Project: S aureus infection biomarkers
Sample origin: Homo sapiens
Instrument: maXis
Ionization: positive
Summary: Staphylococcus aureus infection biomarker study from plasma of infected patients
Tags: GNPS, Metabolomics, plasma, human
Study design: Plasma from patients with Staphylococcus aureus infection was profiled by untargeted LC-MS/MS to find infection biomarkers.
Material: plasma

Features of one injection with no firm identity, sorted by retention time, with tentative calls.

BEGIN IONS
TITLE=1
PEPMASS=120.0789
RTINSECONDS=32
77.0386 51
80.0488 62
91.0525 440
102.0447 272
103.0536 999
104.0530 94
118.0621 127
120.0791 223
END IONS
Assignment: By mass alone: 103.0536 C8H7+, 80.0488 C5H6N+, 77.0386 C6H5+. No formula scored well. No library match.

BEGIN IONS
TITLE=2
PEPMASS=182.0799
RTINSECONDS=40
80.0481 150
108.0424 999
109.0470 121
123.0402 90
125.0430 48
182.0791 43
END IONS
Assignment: Formula candidates: C9H12NO3+ (score 0.60, explains 44%). The first would be C9H11NO3 as [M+H]+. Under C9H12NO3+: fragment formulas: 108.0424 C6H6NO+, 80.0481 C5H6N+. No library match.

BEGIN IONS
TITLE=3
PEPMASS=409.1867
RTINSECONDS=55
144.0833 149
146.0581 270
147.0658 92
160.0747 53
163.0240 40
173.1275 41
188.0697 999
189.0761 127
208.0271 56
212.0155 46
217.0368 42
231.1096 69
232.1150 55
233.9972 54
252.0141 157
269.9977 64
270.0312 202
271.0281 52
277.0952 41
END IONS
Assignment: Tentatively Tryptophan, NC(Cc1c[nH]c2ccccc12)C(=O)O (C11H12N2O2, [2M+H]+). This ion alone may not settle the call.
Peak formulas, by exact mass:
- 146.0581 C9H8NO+
- 147.0658 C7H7N4+
- 160.0747 C10H10NO+
- 173.1275 C8H17N2O2+
- 188.0697 C11H10NO2+
- 189.0761 C9H9N4O+
- 231.1096 C13H15N2O2+
- 277.0952 C17H13N2O2+

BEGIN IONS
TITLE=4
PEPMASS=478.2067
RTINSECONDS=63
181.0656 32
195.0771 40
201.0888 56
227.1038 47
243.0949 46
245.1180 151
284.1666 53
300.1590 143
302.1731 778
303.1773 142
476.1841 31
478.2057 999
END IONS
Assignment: Likely formula C24H31NO9 ([M+H]+, ion C24H32NO9+).
Peak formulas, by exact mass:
- 195.0771 C14H11O+
- 201.0888 C13H13O2+
- 227.1038 C15H15O2+
- 300.1590 C18H22NO3+
- 302.1731 C18H24NO3+
- 478.2057 C24H32NO9+ (precursor)
Candidates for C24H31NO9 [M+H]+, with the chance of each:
- COc1ccc2c3c1OC1C(OC4OC(C(=O)O)C(O)C(O)C4O)CCC4C(C2)N(C)CCC341 42%
- not listed 58%

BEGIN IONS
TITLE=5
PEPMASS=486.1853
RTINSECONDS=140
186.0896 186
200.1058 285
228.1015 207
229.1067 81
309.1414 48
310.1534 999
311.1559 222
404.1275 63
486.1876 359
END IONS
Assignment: [M+H]+ of C24H27N3O8; a weak lead is Cc1nccn1CC1CCc2c(c3cccc(OC4OC(C(=O)O)C(O)C(O)C4O)c3n2C)C1=O or something close to it. Class: Indoles and derivatives.
Peak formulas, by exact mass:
- 186.0896 C12H12NO+
- 200.1058 C13H14NO+
- 228.1015 C14H14NO2+
- 309.1414 C15H21N2O5+
- 310.1534 C18H20N3O2+
- 404.1275 C20H22NO8+
- 486.1876 C24H28N3O8+ (precursor)
Candidates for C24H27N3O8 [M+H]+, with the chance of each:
- Cc1nccn1CC1CCc2c(c3cccc(OC4OC(C(=O)O)C(O)C(O)C4O)c3n2C)C1=O 61%
- not listed 39%

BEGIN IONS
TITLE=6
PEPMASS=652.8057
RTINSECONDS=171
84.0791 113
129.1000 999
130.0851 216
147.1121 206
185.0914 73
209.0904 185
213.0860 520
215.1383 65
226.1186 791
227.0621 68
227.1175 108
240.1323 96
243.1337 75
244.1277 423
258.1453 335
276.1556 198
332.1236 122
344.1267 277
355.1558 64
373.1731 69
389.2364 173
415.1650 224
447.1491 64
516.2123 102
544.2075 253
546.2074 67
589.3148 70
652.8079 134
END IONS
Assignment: By mass alone: 84.0791 C5H10N+. No formula scored well. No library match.

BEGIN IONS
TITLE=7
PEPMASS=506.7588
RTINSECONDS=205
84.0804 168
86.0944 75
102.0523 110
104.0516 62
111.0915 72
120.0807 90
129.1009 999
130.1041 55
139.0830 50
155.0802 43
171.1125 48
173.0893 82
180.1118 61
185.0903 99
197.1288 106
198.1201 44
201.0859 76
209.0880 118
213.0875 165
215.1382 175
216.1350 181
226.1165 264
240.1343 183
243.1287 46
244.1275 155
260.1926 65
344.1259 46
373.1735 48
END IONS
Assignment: By mass alone: 120.0807 C8H10N+, 111.0915 C6H11N2+, 86.0944 C5H12N+, 84.0804 C5H10N+. No formula scored well. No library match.

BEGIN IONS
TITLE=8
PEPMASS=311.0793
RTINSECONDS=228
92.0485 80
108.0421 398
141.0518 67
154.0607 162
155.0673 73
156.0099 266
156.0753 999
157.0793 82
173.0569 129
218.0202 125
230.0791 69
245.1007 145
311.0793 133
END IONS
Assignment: [M+H]+ of C12H14N4O4S, probably Sulfadimethoxine, COc1cc(NS(=O)(=O)c2ccc(N)cc2)nc(OC)n1. Class: Benzene and substituted derivatives.
Peak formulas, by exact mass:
- 92.0485 C6H6N+
- 156.0099 C6H6NO2S+
- 156.0753 C6H10N3O2+
- 218.0202 C6H8N3O4S+
- 245.1007 C12H13N4O2+
- 311.0793 C12H15N4O4S+ (precursor)
Candidates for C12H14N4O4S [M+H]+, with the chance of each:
- Sulfadimethoxine, COc1cc(NS(=O)(=O)c2ccc(N)cc2)nc(OC)n1 78%
- sulphamoprine, COc1cc(OC)nc(NS(=O)(=O)c2ccc(N)cc2)n1 9%
- Sulfadoxine, COc1ncnc(NS(=O)(=O)c2ccc(N)cc2)c1OC 5%
- not listed 8%

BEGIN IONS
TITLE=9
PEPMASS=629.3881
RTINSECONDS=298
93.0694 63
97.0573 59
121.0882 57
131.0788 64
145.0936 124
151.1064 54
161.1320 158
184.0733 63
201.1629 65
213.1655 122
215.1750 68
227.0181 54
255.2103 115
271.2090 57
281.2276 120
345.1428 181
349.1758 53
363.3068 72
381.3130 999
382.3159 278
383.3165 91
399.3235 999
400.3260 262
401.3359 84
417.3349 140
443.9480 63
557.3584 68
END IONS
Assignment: Likely formula C33H56O11 ([M+H]+, ion C33H57O11+).

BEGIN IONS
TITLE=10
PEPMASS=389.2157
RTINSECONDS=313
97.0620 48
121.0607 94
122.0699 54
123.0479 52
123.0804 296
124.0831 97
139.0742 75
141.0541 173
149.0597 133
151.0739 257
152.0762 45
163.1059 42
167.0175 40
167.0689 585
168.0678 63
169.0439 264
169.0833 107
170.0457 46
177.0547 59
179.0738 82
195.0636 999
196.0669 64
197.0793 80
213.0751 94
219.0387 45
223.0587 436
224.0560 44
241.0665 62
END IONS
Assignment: Likely formula C19H32O8 ([M+H]+, ion C19H33O8+). A better scan would help confirm this.
Peak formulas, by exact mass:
- 123.0804 C8H11O+
- 139.0742 C8H11O2+
- 141.0541 C7H9O3+
- 151.0739 C9H11O2+
- 167.0175 C4H7O7+
- 167.0689 C9H11O3+
- 169.0833 C9H13O3+
- 195.0636 C10H11O4+
- 197.0793 C10H13O4+
- 213.0751 C10H13O5+
Candidates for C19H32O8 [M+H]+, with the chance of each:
- CC(C)(COC(=O)CCCCCCCC(=O)O)COC(=O)CCCC(=O)O (in silico) 13%
- not listed 87%

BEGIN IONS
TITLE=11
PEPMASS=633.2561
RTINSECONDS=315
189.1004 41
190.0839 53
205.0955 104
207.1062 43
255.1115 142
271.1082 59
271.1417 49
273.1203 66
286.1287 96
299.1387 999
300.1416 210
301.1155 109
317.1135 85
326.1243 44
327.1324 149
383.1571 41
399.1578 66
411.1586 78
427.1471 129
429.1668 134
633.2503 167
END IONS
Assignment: Best ion formula, uncertain: C33H37N4O9+.
Peak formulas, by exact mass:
- 189.1004 C11H13N2O+
- 190.0839 C11H12NO2+
- 205.0955 C11H13N2O2+
- 207.1062 C6H15N4O4+
- 255.1115 C15H15N2O2+
- 271.1082 C20H15O+
- 271.1417 C16H19N2O2+
- 273.1203 C15H17N2O3+
- 301.1155 C16H17N2O4+
- 317.1135 C21H17O3+
- 326.1243 C21H16N3O+
- 383.1571 C21H23N2O5+
- 399.1578 C26H23O4+
- 429.1668 C27H25O5+
- 633.2503 C33H37N4O9+ (precursor)

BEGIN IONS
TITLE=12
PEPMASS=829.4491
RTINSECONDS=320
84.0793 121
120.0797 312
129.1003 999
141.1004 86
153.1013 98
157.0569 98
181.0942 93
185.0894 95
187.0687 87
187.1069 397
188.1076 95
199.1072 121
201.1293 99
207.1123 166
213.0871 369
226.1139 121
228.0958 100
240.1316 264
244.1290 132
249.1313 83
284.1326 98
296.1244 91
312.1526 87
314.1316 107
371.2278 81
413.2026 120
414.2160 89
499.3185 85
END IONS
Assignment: By mass alone: 120.0797 C8H10N+, 84.0793 C5H10N+. No formula scored well. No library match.

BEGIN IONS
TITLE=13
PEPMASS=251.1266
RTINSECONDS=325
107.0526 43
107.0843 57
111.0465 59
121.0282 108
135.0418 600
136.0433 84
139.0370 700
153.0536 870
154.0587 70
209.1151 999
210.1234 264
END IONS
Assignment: Likely formula C14H18O4 ([M+H]+, ion C14H19O4+).
Peak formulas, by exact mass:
- 107.0843 C8H11+
- 121.0282 C7H5O2+
- 135.0418 C8H7O2+
- 139.0370 C7H7O3+
- 153.0536 C8H9O3+
- 209.1151 C12H17O3+

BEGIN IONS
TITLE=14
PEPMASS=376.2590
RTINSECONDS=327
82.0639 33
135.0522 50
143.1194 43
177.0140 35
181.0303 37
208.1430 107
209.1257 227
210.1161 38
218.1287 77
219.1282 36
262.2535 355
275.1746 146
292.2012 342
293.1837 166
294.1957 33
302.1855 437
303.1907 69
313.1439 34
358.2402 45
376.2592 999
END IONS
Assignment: Tentatively CC(C)(C)C(=O)Nc1cc(NC(=O)C(C)(C)C)cc(NC(=O)C(C)(C)C)c1 (C21H33N3O3, [M+H]+). Class: Benzene and substituted derivatives.
Peak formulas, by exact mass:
- 82.0639 C5H8N+
- 208.1430 C11H18N3O+
- 209.1257 C11H17N2O2+
- 275.1746 C16H23N2O2+
- 293.1837 C16H25N2O3+
- 376.2592 C21H34N3O3+ (precursor)
Candidates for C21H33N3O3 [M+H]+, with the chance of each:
- CC(C)(C)C(=O)Nc1cc(NC(=O)C(C)(C)C)cc(NC(=O)C(C)(C)C)c1 66%
- not listed 34%

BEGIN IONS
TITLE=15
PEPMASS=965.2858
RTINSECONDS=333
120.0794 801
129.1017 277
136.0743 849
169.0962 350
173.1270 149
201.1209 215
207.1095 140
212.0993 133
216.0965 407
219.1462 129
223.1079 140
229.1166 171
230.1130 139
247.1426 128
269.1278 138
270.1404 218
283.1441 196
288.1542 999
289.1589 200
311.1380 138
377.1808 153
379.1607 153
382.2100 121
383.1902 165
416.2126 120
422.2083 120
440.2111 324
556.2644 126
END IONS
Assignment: By mass alone: 120.0794 C8H10N+. No formula scored well. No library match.

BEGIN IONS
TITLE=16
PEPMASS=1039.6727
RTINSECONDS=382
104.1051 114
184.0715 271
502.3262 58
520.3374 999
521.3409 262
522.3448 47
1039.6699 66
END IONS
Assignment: Best ion formula, uncertain: C52H101N2O14P2+. Much of the strong signal is not assigned to this ion.

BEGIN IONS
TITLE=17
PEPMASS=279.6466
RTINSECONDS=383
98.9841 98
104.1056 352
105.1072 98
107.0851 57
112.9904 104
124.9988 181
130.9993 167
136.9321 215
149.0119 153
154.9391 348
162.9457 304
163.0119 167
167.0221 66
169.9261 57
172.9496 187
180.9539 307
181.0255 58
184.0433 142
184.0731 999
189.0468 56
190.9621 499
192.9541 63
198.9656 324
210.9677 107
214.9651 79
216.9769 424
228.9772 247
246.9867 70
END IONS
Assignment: No formula scored well. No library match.

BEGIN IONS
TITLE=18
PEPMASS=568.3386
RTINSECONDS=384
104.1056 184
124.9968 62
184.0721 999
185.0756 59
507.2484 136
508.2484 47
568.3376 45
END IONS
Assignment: Likely the lipid LPC 22:6 (C30H50NO7P, [M+H]+).
Peak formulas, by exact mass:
- 104.1056 C5H14NO+
- 568.3376 C30H51NO7P+ (precursor)

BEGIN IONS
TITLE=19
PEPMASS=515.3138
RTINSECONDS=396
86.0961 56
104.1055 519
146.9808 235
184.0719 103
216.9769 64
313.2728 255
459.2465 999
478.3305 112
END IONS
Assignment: Mass differences fit C4H8 to 459.2465. By mass alone: 104.1055 C5H14NO+, 86.0961 C5H12N+. No formula scored well. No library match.
